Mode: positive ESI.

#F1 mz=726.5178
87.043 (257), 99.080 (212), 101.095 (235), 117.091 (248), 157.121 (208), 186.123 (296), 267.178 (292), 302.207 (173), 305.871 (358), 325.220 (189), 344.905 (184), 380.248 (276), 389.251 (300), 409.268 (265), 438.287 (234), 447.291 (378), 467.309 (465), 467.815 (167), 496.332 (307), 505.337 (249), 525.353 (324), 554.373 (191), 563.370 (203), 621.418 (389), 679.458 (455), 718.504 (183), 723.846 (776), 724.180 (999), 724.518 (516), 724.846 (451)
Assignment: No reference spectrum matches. Formula: undetermined. Fragments with one fitting formula: 117.091 C6H13O2+, 99.080 C6H11O+. Elutes at 660 s.

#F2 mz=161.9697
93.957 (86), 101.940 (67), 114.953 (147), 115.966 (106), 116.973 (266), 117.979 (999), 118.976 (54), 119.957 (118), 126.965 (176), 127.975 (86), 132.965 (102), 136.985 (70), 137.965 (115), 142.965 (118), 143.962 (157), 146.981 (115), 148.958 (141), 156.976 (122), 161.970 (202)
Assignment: Likely inorganic or metal-containing ion. Elutes at 664 s.

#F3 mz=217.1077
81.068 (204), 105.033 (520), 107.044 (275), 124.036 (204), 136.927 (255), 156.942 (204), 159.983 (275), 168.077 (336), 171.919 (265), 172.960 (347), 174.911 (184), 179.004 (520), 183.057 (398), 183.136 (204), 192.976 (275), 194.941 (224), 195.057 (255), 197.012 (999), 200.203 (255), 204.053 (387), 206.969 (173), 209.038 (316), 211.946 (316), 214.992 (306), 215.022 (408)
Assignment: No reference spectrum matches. Formula: undetermined. Elutes at 692 s.

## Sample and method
Sample origin: Homo sapiens
Instrument: maXis
Run details: material: feces
Study: Danone fermentation study
